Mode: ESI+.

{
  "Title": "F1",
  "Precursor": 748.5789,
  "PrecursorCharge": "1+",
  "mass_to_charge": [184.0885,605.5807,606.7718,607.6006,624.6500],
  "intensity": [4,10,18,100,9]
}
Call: Ion formula probably C41H81NO8P+. The selected precursor is its M+2 isotope peak. Elutes at 22.5 min.

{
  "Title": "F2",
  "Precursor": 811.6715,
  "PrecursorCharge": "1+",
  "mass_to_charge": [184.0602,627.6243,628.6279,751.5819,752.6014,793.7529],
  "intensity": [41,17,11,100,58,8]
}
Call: Ion formula probably C47H92N2O6P+. A better scan would help confirm this. Elutes at 22.4 min.

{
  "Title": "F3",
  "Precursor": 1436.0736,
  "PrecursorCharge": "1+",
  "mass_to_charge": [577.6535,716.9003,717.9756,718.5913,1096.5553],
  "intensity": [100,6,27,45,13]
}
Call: Ion formula probably C78H153N2O16P2+. This ion alone may not settle the call. Some main peaks are unassigned, so the spectrum may be mixed. Elutes at 21.0 min.

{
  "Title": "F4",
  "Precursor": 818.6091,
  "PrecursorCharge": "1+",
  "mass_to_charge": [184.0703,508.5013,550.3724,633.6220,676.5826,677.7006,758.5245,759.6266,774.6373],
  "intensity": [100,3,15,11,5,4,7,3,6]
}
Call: The ion is C48H85NO7P+. Elutes at 21.2 min.

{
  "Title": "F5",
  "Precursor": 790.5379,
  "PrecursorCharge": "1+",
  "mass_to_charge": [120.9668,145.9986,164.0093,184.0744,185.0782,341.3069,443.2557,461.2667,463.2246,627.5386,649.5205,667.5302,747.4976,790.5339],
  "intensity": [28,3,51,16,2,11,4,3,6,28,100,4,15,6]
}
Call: Ion formula probably C43H78NNaO8P+. Likely class: Glycerophospholipids. A better scan would help confirm this. Confidence 0.80. Elutes at 21.3 min.
Assigned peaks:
164.0093 = C2H8NNaO4P+
341.3069 = C21H41O3+
463.2246 = C23H37NaO6P+
627.5386 = C41H71O4+
747.4976 = C41H73NaO8P+ (C2H5N lost)
790.5339 = C43H78NNaO8P+ precursor

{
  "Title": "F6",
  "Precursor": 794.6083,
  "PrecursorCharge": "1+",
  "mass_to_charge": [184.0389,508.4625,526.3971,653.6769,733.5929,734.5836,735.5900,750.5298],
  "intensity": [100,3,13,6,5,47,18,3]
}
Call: Ion formula probably C46H85NO7P+. A better scan would help confirm this. Elutes at 21.7 min.

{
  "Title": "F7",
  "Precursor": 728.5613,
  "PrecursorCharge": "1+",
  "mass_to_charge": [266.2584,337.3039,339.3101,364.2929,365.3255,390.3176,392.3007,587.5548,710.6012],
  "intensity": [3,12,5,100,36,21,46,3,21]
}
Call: Ion formula probably C41H79NO7P+. A better scan would help confirm this. Some main peaks are unassigned, so the spectrum may be mixed. Elutes at 22.4 min.

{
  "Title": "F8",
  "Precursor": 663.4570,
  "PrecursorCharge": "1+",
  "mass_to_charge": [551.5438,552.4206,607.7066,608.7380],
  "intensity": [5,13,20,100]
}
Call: The ion is C42H64O4P+. A better scan would help confirm this. Some main peaks are unassigned, so the spectrum may be mixed. Elutes at 21.3 min.

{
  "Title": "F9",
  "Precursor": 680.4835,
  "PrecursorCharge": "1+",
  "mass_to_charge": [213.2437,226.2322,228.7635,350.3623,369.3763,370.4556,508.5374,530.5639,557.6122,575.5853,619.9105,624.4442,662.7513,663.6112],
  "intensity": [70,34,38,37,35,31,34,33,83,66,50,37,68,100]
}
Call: Ion formula probably C42H67NO4P+. This ion alone may not settle the call. Some main peaks are unassigned, so the spectrum may be mixed. Elutes at 21.3 min.

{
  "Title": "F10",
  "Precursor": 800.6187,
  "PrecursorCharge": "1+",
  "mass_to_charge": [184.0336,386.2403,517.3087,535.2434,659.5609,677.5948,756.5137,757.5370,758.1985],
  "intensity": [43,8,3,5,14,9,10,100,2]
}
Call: Ion formula probably C45H87NO8P+. A better scan would help confirm this. Some main peaks are unassigned, so the spectrum may be mixed. Elutes at 21.8 min.

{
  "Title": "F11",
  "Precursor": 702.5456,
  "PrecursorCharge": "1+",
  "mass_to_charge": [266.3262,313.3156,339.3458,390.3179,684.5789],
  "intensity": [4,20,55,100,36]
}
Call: Ion formula probably C39H77NO7P+. A better scan would help confirm this. Some main peaks are unassigned, so the spectrum may be mixed. Elutes at 21.8 min.

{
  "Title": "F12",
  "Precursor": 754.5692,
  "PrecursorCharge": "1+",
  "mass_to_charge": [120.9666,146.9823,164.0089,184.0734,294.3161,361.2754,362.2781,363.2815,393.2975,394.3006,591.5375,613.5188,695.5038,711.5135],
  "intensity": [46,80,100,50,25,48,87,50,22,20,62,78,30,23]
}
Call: No formula scored well. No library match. Elutes at 22.1 min.

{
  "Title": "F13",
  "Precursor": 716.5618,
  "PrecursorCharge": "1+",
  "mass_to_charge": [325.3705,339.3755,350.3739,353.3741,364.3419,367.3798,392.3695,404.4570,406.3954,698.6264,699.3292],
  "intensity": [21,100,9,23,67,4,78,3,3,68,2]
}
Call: The ion is C40H79NO7P+. A better scan would help confirm this. Some main peaks are unassigned, so the spectrum may be mixed. Elutes at 22.6 min.

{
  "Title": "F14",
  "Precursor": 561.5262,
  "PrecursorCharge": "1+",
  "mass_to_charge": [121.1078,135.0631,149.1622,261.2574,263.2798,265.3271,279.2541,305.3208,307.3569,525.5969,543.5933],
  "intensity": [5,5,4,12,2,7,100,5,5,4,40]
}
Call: Ion formula probably C37H69O3+. A better scan would help confirm this. Some main peaks are unassigned, so the spectrum may be mixed. Elutes at 21.9 min.

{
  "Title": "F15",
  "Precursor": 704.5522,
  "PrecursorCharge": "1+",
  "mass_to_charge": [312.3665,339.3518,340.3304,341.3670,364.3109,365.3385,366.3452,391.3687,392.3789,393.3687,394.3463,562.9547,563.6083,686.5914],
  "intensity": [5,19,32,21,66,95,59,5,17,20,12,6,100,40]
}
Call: Ion formula probably C39H77NO7P+. The selected precursor is its M+2 isotope peak. Elutes at 22.0 min.

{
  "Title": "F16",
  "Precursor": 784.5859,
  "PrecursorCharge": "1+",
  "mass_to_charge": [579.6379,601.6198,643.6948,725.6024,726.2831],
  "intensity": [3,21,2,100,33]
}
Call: Ion formula probably C42H84NNaO8P+. A better scan would help confirm this. Some main peaks are unassigned, so the spectrum may be mixed. Elutes at 22.1 min.

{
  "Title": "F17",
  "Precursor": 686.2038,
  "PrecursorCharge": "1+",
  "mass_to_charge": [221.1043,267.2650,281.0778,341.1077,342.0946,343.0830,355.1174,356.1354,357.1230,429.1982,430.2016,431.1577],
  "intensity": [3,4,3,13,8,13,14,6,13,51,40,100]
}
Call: Reads as siloxane background ion. A better scan would help confirm this. Confidence 0.93. Elutes at 21.9 min.

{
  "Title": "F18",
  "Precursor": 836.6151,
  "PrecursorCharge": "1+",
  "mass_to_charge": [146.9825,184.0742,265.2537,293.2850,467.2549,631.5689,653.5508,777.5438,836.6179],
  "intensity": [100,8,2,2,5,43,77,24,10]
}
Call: Ion C46H88NNaO8P+, likely [M+Na]+ of C46H88NO8P; structure open. Likely class: Glycerophospholipids. A better scan would help confirm this. Confidence 0.80. Elutes at 22.3 min.
Assigned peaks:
146.9825 = C2H5NaO4P+
467.2549 = C23H41NaO6P+
777.5438 = C43H79NaO8P+ (C3H9N lost)
836.6179 = C46H88NNaO8P+ precursor

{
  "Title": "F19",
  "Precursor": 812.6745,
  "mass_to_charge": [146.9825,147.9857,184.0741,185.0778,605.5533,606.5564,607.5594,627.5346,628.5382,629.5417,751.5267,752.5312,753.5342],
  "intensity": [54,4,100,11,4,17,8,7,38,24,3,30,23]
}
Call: Ion formula probably C47H92N2O6P+. The selected precursor is its M+1 isotope peak. Elutes at 22.4 min.

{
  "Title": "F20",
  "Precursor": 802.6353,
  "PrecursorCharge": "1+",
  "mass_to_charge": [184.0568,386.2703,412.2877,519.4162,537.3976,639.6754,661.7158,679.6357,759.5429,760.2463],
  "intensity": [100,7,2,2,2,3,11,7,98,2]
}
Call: Ion formula probably C45H89NO8P+. Some main peaks are unassigned, so the spectrum may be mixed. Elutes at 22.7 min.

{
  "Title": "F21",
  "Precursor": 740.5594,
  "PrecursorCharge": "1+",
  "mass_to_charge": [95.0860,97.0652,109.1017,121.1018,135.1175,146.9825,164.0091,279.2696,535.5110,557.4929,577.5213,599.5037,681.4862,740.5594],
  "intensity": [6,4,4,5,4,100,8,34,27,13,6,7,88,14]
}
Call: Ion C40H80NNaO7P+, likely [M+Na]+ of C40H80NO7P; structure open. Likely class: Glycerophospholipids. Confidence 0.88. Elutes at 21.4 min.
Assigned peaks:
95.0860 = C7H11+
97.0652 = C6H9O+
109.1017 = C8H13+
121.1018 = C9H13+
146.9825 = C2H5NaO4P+
164.0091 = C2H8NNaO4P+
279.2696 = C19H35O+
535.5110 = C35H67O3+
557.4929 = C35H66NaO3+
681.4862 = C37H71NaO7P+ (C3H9N lost)
740.5594 = C40H80NNaO7P+ precursor

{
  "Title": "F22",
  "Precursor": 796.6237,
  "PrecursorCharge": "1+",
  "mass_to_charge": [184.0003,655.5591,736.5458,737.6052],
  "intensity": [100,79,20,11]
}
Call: Ion formula probably C46H87NO7P+. Elutes at 22.0 min.

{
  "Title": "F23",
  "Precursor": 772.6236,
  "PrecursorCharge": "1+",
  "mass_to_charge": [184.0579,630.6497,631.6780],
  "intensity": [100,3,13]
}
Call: Ion formula probably C44H87NO7P+. A better scan would help confirm this. Elutes at 22.0 min.

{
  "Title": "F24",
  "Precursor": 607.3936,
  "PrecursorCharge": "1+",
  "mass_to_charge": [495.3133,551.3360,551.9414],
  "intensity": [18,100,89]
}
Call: Ion formula probably C38H56O4P+. A better scan would help confirm this. Some main peaks are unassigned, so the spectrum may be mixed. Elutes at 21.4 min.

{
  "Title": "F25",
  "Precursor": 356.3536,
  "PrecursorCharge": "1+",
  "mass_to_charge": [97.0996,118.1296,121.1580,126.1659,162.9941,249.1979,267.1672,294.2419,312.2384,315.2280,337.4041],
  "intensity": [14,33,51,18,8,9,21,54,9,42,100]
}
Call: Ion formula probably C22H46NO2+. Some main peaks are unassigned, so the spectrum may be mixed. Elutes at 21.8 min.

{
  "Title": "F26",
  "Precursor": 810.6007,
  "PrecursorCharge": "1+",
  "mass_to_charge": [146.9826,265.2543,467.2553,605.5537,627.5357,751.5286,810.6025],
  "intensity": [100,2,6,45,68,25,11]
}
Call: Ion formula probably C44H86NNaO8P+. A better scan would help confirm this. Confidence 0.84. Elutes at 22.3 min.
Assigned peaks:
146.9826 = C2H5NaO4P+
467.2553 = C23H41NaO6P+
605.5537 = C39H73O4+
751.5286 = C41H77NaO8P+ (C3H9N lost)
810.6025 = C44H86NNaO8P+ precursor

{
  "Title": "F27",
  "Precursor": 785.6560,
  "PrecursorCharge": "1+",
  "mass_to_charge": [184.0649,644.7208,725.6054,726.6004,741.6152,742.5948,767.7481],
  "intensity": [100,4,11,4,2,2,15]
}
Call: Ion C45H90N2O6P+, likely [M+H]+ of C45H89N2O6P; structure open. A better scan would help confirm this. Confidence 0.93. Elutes at 22.5 min.

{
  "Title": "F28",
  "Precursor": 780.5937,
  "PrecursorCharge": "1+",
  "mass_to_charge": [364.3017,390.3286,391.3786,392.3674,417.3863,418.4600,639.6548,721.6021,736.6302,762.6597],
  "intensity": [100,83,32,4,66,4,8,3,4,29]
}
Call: Ion formula probably C45H83NO7P+. Likely class: Glycerophospholipids. Confidence 0.80. Elutes at 22.7 min.
Assigned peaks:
364.3017 = C26H38N+

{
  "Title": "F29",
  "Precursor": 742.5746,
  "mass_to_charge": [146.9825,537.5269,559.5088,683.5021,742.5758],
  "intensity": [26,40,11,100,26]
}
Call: Ion C40H82NNaO7P+, likely [M+Na]+ of C40H82NO7P; structure open. Likely class: Glycerophospholipids. Confidence 0.95. Elutes at 21.6 min.
Assigned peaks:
146.9825 = C2H5NaO4P+
537.5269 = C35H69O3+
559.5088 = C35H68NaO3+
683.5021 = C37H73NaO7P+ (C3H9N lost)
742.5758 = C40H82NNaO7P+ precursor

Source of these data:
Organism or sample type: Homo sapiens
Acquired on: LTQ Orbitrap Velos
Run details: material: cells; strain: HEK293T; time: 48 h; treatment: viral protein NSP11 plasmid
Title: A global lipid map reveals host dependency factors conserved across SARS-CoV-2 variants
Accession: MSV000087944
